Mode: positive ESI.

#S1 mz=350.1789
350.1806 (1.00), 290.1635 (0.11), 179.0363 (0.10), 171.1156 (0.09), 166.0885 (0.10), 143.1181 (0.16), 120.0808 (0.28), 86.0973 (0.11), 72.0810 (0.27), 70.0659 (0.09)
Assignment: Best ion formula, uncertain: C15H28NO8+. This scan alone may not settle the call. RT 1.4 min.

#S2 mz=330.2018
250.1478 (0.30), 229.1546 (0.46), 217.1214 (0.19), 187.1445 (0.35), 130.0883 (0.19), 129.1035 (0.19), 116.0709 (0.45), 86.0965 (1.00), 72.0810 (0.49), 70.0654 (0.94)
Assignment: Likely formula C15H27N3O5 ([M+H]+, ion C15H28N3O5+). RT 1.4 min.
Assigned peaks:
  70.0654: C4H8N+
  72.0810: C4H10N+
  86.0965: C5H12N+
  116.0709: C5H10NO2+
  187.1445: C9H19N2O2+
  217.1214: C14H17O2+
  229.1546: C11H21N2O3+

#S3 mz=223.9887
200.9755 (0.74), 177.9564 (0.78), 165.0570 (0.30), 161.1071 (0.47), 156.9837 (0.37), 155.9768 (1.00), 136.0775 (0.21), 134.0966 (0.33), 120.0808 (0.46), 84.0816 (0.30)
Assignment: Reads as inorganic or metal-containing ion. RT 1.4 min.

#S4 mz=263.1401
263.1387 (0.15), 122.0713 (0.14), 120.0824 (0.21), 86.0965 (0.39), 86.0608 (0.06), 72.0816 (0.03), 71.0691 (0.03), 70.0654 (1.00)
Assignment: Tentatively Prolylyphenylalanine, O=C(O)C(Cc1ccccc1)NC(=O)C1CCCN1 or a related isomer (C14H18N2O3, [M+H]+). RT 1.4 min.
Assigned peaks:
  70.0654: C4H8N+
  86.0608: C4H8NO+
  86.0965: C5H12N+
  263.1387: C14H19N2O3+ (precursor)
Structure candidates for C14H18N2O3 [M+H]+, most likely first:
  Prolylyphenylalanine, O=C(O)C(Cc1ccccc1)NC(=O)C1CCCN1: 68%
  none of these: 32%

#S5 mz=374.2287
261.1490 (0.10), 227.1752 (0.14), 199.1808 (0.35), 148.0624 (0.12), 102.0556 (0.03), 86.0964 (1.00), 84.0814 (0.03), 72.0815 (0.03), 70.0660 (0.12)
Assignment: Tentatively Ile-Ile-Glu, CCC(C)C(N)C(=O)NC(C(=O)NC(CCC(=O)O)C(=O)O)C(C)CC or a related isomer (C17H31N3O6, [M+H]+). RT 1.4 min.
Assigned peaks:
  70.0660: C4H8N+
  86.0964: C5H12N+
  148.0624: C8H8N2O+•
  199.1808: C11H23N2O+
  227.1752: C12H23N2O2+
  261.1490: C16H21O3+
Structure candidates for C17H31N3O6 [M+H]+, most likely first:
  Ile-Ile-Glu, CCC(C)C(N)C(=O)NC(C(=O)NC(CCC(=O)O)C(=O)O)C(C)CC: 16%
  Leu-Leu-Glu, CC(C)CC(N)C(=O)NC(CC(C)C)C(=O)NC(CCC(=O)O)C(=O)O: 10%
  Ile-Leu-Glu, CCC(C)C(N)C(=O)NC(CC(C)C)C(=O)NC(CCC(=O)O)C(=O)O: 7%
  Leu-Ile-Glu, CCC(C)C(NC(=O)C(N)CC(C)C)C(=O)NC(CCC(=O)O)C(=O)O: 5%
  none of these: 62%

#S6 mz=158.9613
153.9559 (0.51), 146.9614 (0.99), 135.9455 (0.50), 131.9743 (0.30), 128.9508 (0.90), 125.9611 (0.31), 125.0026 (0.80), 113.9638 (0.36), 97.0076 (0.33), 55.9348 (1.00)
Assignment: Reads as inorganic or metal-containing ion. RT 1.4 min.

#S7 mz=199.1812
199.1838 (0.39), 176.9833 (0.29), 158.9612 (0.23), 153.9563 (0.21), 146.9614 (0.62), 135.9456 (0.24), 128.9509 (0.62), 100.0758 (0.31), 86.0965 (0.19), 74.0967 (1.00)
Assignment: Likely formula C11H22N2O ([M+H]+, ion C11H23N2O+). Much of the strong signal is not assigned to this ion. RT 1.4 min.

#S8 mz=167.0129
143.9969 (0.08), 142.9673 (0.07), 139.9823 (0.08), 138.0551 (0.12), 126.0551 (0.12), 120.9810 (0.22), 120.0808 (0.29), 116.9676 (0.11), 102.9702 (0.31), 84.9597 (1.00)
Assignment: Reads as inorganic or metal-containing ion. RT 1.4 min.

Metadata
Sample origin: Mus musculus
MS platform: Q-Exactive
Preparation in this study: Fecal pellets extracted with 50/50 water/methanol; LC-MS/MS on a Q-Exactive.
This injection: cage: 2; time: collection 8; dose: 8 weeks; genotype: LDLR knockout; setting: In chamber; treatment: intermittent hypoxia (IHH); latitude and longitude as deposited: 32.84 N, 117.26 W; material: feces; extract: 50/50 water/methanol; medium: high-fat diet
Title: Mouse Fecal Metabolites
